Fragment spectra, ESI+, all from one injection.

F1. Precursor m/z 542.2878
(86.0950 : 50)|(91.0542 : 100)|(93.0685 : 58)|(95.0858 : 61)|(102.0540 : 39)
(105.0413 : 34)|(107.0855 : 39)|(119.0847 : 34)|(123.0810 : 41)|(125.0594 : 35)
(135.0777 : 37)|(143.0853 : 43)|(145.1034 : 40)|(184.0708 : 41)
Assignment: Low-mass fragments fit 143.0853 C11H11+, 123.0810 C8H11O+, 119.0847 C9H11+, 107.0855 C8H11+, 102.0540 C4H8NO2+, 95.0858 C7H11+, 91.0542 C7H7+, 86.0950 C5H12N+. Possible markers: 91.0542 (benzyl or tropylium). No confident formula. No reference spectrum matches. RT = 160 s

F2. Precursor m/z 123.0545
(78.0334 : 12) "C5H4N+ (loss of CH3NO)"|(79.0516 : 2)|(80.0495 : 92) "C5H6N+ (loss of HNCO)"|(81.0334 : 2)|(81.0548 : 3)
(81.9621 : 2)|(83.0616 : 2)|(93.9525 : 2)|(96.0442 : 16) "C5H6NO+ (loss of HCN)"|(97.0478 : 5)
(106.0189 : 2)|(116.9586 : 4)|(119.9568 : 2)|(123.0547 : 100) "precursor"
Assignment: Likely Nicotinamide, NC(=O)c1cccnc1 (C6H6N2O, [M+H]+). Class: Pyridines and derivatives. Confidence 0.88. RT = 161 s.
Chance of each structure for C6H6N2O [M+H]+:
Nicotinamide, NC(=O)c1cccnc1: 0.88
other: 0.12

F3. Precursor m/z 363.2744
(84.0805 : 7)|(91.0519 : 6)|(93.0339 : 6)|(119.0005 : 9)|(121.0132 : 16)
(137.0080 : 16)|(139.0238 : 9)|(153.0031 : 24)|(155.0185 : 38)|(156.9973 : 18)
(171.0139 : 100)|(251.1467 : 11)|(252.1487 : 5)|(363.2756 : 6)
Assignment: Low-mass fragments fit 93.0339 C6H5O+, 84.0805 C5H10N+. No confident formula. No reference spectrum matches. RT = 162 s

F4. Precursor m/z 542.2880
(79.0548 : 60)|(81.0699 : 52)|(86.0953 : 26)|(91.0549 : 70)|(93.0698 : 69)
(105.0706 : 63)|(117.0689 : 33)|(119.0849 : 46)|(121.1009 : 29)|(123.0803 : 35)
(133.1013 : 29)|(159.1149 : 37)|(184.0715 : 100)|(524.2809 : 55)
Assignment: Low-mass fragments fit 133.1013 C10H13+, 123.0803 C8H11O+, 121.1009 C9H13+, 119.0849 C9H11+, 117.0689 C9H9+, 93.0698 C7H9+, 91.0549 C7H7+, 86.0953 C5H12N+, 81.0699 C6H9+, 79.0548 C6H7+. Possible markers: 91.0549 (benzyl or tropylium). No confident formula. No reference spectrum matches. RT = 162 s

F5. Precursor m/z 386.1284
(79.0527 : 26)|(81.0703 : 20) "C6H9+"|(83.0840 : 26)|(95.0838 : 36)|(109.1030 : 27)
(123.0797 : 77) "C8H11O+"|(137.0106 : 35)|(153.0029 : 23) "C4HN4O3+"|(163.0139 : 20)|(171.0150 : 100)
(173.0123 : 29) "C4H5N4O2S+"|(229.1068 : 86) "C12H13N4O+"|(233.0602 : 28)|(386.1279 : 27) "precursor"
Assignment: C18H20N5O3S+; most likely C18H19N5O3S as [M+H]+. No structure assigned. This scan alone may not settle the call. Confidence 0.92. RT = 163 s

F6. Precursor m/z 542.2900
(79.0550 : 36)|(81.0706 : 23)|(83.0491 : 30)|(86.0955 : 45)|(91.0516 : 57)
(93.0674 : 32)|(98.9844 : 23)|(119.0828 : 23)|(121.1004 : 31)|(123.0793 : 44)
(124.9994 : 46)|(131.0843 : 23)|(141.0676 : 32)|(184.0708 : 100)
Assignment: Low-mass fragments fit 131.0843 C10H11+, 121.1004 C9H13+, 86.0955 C5H12N+, 81.0706 C6H9+, 79.0550 C6H7+. No confident formula. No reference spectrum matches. RT = 165 s

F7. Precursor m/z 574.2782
(79.0561 : 48) "C3H8FO+"|(91.0536 : 94) "C7H7+"|(97.0639 : 52) "C6H9O+"|(98.9821 : 43)|(99.0449 : 40)
(105.0701 : 40)|(107.0830 : 52)|(109.0660 : 37) "C4H10FO2+"|(109.1017 : 44) "C8H13+"|(116.0457 : 100)
(123.0796 : 83) "C8H11O+"|(124.9982 : 38)|(155.0068 : 44)|(199.0973 : 36) "C7H16FO5+"
Assignment: Ion formula probably C32H39F3NO5+. This scan alone may not settle the call. Confidence 0.60. RT = 165 s.
Chance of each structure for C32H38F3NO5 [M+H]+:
CCC=CCC=CCC=CCC=CCC=CCC=CCCC(=O)NCC(=O)Oc1cc(C(F)(F)F)ccc1C(=O)O: 0.11
other: 0.89

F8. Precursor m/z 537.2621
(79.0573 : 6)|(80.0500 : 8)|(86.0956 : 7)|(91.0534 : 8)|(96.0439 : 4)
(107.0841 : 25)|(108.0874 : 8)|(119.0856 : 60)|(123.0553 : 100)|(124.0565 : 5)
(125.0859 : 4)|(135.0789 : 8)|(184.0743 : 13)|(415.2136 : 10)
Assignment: Low-mass fragments fit 119.0856 C9H11+, 91.0534 C7H7+, 86.0956 C5H12N+, 80.0500 C5H6N+. No confident formula. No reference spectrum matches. RT = 167 s

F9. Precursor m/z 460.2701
(86.0965 : 8) "C5H12N+"|(91.0522 : 22)|(95.0850 : 11) "C7H11+"|(105.0690 : 9) "C8H9+"|(107.0839 : 42)
(117.0699 : 6) "C9H9+"|(119.0608 : 6)|(119.0841 : 100) "C9H11+"|(120.0886 : 19)|(123.0804 : 12) "C8H11O+"
(125.0012 : 7)|(135.0797 : 15) "C9H11O+"|(413.2447 : 7)|(415.2152 : 12)
Assignment: The ion is C26H38NO6+. This scan alone may not settle the call. Confidence 0.93. RT = 168 s

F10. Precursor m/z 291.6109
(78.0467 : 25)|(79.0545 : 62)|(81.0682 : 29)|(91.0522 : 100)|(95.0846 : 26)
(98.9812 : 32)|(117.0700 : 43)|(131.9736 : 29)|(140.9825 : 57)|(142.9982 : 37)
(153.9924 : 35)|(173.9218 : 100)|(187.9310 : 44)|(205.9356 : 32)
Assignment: Low-mass fragments fit 79.0545 C6H7+. No confident formula. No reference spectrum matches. RT = 172 s

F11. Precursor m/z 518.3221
(86.0959 : 54) "C5H12N+"|(87.0986 : 2)|(95.0859 : 2)|(98.9838 : 6) "H4O4P+"|(104.1066 : 16) "C5H14NO+"
(124.9994 : 53)|(143.0120 : 2)|(184.0732 : 100)|(185.0772 : 2)|(313.2778 : 2)
(459.2493 : 6) "C23H40O7P+ (loss of C3H9N)"|(460.2543 : 2)
Assignment: C26H49NO7P+; most likely C26H48NO7P as [M+H]+. No structure assigned. Class: Glycerophospholipids. Confidence 0.77. RT = 178 s

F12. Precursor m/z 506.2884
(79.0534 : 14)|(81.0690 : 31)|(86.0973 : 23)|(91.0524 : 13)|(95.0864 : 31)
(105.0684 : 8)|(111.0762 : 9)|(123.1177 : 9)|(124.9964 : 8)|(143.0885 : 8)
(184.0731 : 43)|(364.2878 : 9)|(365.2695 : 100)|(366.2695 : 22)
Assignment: Mass differences fit C2H8NO4P to 365.2695. Low-mass fragments fit 81.0690 C6H9+, 79.0534 C6H7+. No confident formula. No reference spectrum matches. RT = 179 s

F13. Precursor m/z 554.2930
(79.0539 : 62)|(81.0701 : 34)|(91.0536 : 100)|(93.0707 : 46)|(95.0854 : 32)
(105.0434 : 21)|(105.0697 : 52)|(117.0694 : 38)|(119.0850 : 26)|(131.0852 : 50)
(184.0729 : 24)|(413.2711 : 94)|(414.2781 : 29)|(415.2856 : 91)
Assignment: Mass differences fit C2H8NO4P to 413.2711. Low-mass fragments fit 131.0852 C10H11+, 119.0850 C9H11+, 117.0694 C9H9+, 105.0697 C8H9+, 95.0854 C7H11+, 91.0536 C7H7+, 81.0701 C6H9+, 79.0539 C6H7+. Possible markers: 91.0536 (benzyl or tropylium). No confident formula. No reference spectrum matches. RT = 180 s

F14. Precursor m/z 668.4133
(81.0334 : 1)|(86.0959 : 27) "C5H12N+"|(87.0980 : 2)|(98.9841 : 2)|(104.1070 : 3)
(124.9989 : 25)|(143.0096 : 2)|(184.0729 : 100)|(185.0760 : 6)|(618.3768 : 4)
(668.4118 : 3) "precursor"
Assignment: Ion formula probably C32H63NO11P+. Another ion of the same compound would help confirm this. Confidence 0.87. RT = 183 s

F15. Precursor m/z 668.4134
(86.0959 : 23) "C5H12N+"|(98.9819 : 1)|(104.1061 : 3)|(124.9993 : 26)|(143.0093 : 2)
(184.0730 : 100)|(185.0764 : 5)|(618.3762 : 2)|(619.3770 : 2)|(665.4346 : 1)
(668.4116 : 2)
Assignment: Ion formula probably C32H63NO11P+. Another ion of the same compound would help confirm this. Confidence 0.67. RT = 184 s

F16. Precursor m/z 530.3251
(79.0558 : 100)|(81.0681 : 48)|(91.0540 : 93) "C7H7+"|(93.0688 : 56) "C7H9+"|(95.0864 : 45)
(109.1028 : 44)|(121.1015 : 32) "C9H13+"|(123.0796 : 40) "C8H11O+"|(124.9967 : 43)|(133.1014 : 32) "C10H13+"
(184.0733 : 78)|(358.3056 : 35)|(387.2901 : 81) "C25H39O3+"|(389.3038 : 75) "C25H41O3+"
Assignment: The ion is C27H49NO7P+. This scan alone may not settle the call. Confidence 0.94. RT = 185 s

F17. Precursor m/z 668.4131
(86.0959 : 26) "C5H12N+"|(87.1012 : 2)|(91.0532 : 2)|(95.0871 : 2)|(98.9845 : 4) "H4O4P+"
(104.1072 : 3)|(124.9991 : 22)|(184.0734 : 100)|(185.0767 : 13)|(186.0811 : 2)
(341.3074 : 3)|(496.3406 : 2)|(665.4339 : 2)|(666.4014 : 2)
Assignment: Ion formula probably C32H63NO11P+. Another ion of the same compound would help confirm this. Confidence 0.84. RT = 186 s

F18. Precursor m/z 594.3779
(86.0961 : 47) "C5H12N+"|(87.0997 : 3)|(98.9842 : 4) "H4O4P+"|(104.1072 : 3)|(124.9992 : 40)
(143.0113 : 3)|(166.0628 : 1)|(184.0732 : 100)|(185.0763 : 5)|(186.0797 : 1)
(594.3782 : 6) "precursor"
Assignment: Likely the lipid PC 21:1;O (C29H57NO9P, [M]+). Confidence 0.84. RT = 188 s

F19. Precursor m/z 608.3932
(81.0337 : 1)|(85.0288 : 1)|(86.0961 : 34) "C5H12N+"|(87.0994 : 1)|(95.0850 : 1)
(98.9851 : 4)|(104.1056 : 3)|(124.9996 : 29)|(143.0097 : 1)|(166.0614 : 1)
(184.0734 : 100)|(185.0761 : 7)|(606.3745 : 5)|(608.3956 : 4) "precursor"
Assignment: A weak lead: PC 22:1;O, C30H58NO9P, [M+H]+. Confidence 0.65. RT = 188 s

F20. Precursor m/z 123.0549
(78.0338 : 15) "C5H4N+ (loss of CH3NO)"|(80.0491 : 76) "C5H6N+ (loss of HNCO)"|(81.0555 : 4)|(83.0595 : 14)|(96.0443 : 19) "C5H6NO+ (loss of HCN)"
(106.0295 : 14)|(116.9704 : 4)|(123.0548 : 100) "precursor"
Assignment: Likely Nicotinamide, NC(=O)c1cccnc1 (C6H6N2O, [M+H]+). Class: Pyridines and derivatives. Confidence 0.89. RT = 191 s.
Chance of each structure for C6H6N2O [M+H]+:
Nicotinamide, NC(=O)c1cccnc1: 0.89
other: 0.11

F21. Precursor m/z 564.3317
(79.0542 : 5) "C6H7+"|(85.0266 : 9)|(86.0958 : 34) "C5H12N+"|(91.0564 : 4)|(93.0730 : 4)
(98.9835 : 6) "H4O4P+"|(104.1054 : 4)|(111.0431 : 6) "C6H7O2+"|(124.9997 : 37)|(166.0702 : 4)
(184.0727 : 100)|(185.0781 : 8)|(423.3123 : 20)|(425.3328 : 7)
Assignment: Ion formula probably C27H51NO9P+. Class: Glycerophospholipids. Confidence 0.76. RT = 192 s

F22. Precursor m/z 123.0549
(78.0330 : 37) "C5H4N+ (loss of CH3NO)"|(79.0338 : 5)|(80.0191 : 4)|(80.0490 : 88) "C5H6N+ (loss of HNCO)"|(96.0444 : 23) "C5H6NO+ (loss of HCN)"
(99.9541 : 7)|(105.0695 : 4)|(106.0674 : 6)|(123.0540 : 100) "precursor"
Assignment: Likely Nicotinamide, NC(=O)c1cccnc1 (C6H6N2O, [M+H]+). Class: Pyridines and derivatives. Confidence 0.88. RT = 192 s.
Chance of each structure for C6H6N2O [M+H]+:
Nicotinamide, NC(=O)c1cccnc1: 0.88
other: 0.12

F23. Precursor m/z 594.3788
(82.0711 : 2)|(83.0848 : 2)|(86.0959 : 40) "C5H12N+"|(95.0484 : 2)|(98.9826 : 3)
(104.1057 : 2)|(124.9989 : 37)|(184.0731 : 100)|(185.0770 : 7)|(186.0735 : 2)
(339.2859 : 3)|(340.2938 : 1)|(341.3067 : 2)|(594.3748 : 6) "precursor"
Assignment: A weak lead: PC 21:1;O, C29H56NO9P, [M+H]+. Confidence 0.52. RT = 193 s

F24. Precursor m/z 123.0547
(77.0071 : 3)|(78.0329 : 25) "C5H4N+ (loss of CH3NO)"|(79.0395 : 3)|(79.0537 : 6)|(80.0487 : 100) "C5H6N+ (loss of HNCO)"
(96.0434 : 8) "C5H6NO+ (loss of HCN)"|(98.0465 : 4)|(106.0282 : 9) "C6H4NO+ (loss of NH3)"|(107.0572 : 4)|(123.0555 : 84) "precursor"
Assignment: Likely Nicotinamide, NC(=O)c1cccnc1 (C6H6N2O, [M+H]+). Class: Pyridines and derivatives. Confidence 0.89. RT = 195 s.
Chance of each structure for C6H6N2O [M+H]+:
Nicotinamide, NC(=O)c1cccnc1: 0.89
other: 0.11

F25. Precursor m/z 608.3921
(85.0286 : 4) "C4H5O2+"|(86.0960 : 35) "C5H12N+"|(87.1000 : 2)|(98.9840 : 4)|(104.1071 : 2)
(124.9989 : 27)|(143.0113 : 2)|(184.0733 : 100)|(185.0758 : 5)|(341.3017 : 1)
(425.3271 : 3)|(606.3728 : 1)|(608.3907 : 8) "precursor"
Assignment: A weak lead: PC 22:1;O, C30H58NO9P, [M+H]+. Confidence 0.65. RT = 197 s

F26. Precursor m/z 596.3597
(81.0709 : 2)|(86.0961 : 30) "C5H12N+"|(87.0435 : 7) "C4H7O2+"|(98.9828 : 7) "H4O4P+"|(104.1081 : 6)
(115.0401 : 3)|(124.9992 : 27)|(143.0106 : 4)|(184.0736 : 100)|(185.0761 : 4)
(186.0776 : 3)|(341.3038 : 7) "C21H41O3+"|(455.3379 : 13) "C26H47O6+"|(594.3822 : 5)
Assignment: Ion formula probably C28H55NO10P+. Class: Glycerophospholipids. Confidence 0.87. RT = 198 s

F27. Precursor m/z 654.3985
(81.0332 : 25) "C5H5O+"|(86.0966 : 30) "C5H12N+"|(87.0990 : 3)|(95.0849 : 3)|(98.9834 : 3)
(104.1059 : 4) "C5H14NO+"|(124.9994 : 30)|(143.0120 : 2)|(184.0732 : 100)|(185.0760 : 6)
(341.3016 : 3)|(463.3418 : 16) "C28H47O5+"|(464.3490 : 5) "C24H51NO5P+"|(604.3611 : 3)
Assignment: Ion formula probably C31H61NO11P+. Another ion of the same compound would help confirm this. Confidence 0.80. RT = 201 s

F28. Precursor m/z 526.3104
(81.0701 : 8) "C6H9+"|(86.0956 : 48) "C5H12N+"|(88.0389 : 31) "C3H6NO2+"|(98.9839 : 53) "H4O4P+"|(104.1067 : 35) "C5H14NO+"
(124.9998 : 52)|(155.0089 : 18) "C3H8O5P+"|(173.0218 : 7)|(184.0734 : 100)|(185.0772 : 8)
(341.3060 : 53)|(342.3073 : 10)|(385.2708 : 11) "C18H42O6P+"|(524.3742 : 16)
Assignment: Likely the lipid LPS 18:0 (C24H48NO9P, [M+H]+). This scan alone may not settle the call. Confidence 0.78. RT = 201 s

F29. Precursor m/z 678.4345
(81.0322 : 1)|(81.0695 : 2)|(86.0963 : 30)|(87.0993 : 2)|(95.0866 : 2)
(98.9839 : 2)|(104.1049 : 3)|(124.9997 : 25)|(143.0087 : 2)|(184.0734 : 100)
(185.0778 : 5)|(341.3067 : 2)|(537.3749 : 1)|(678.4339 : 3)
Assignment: Low-mass fragments fit 86.0963 C5H12N+. Tentative formulas, best first: C39H61NNaO7+ (score 0.10, explains 86%). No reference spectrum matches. RT = 201 s

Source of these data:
Sample origin: Mus musculus
Mass spectrometer: maXis
Study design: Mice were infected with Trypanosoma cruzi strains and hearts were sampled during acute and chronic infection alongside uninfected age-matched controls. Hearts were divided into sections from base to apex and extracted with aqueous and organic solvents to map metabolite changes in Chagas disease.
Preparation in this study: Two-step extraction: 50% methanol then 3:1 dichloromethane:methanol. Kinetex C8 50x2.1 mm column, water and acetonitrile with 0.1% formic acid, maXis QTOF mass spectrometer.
Material: heart tissue
Health: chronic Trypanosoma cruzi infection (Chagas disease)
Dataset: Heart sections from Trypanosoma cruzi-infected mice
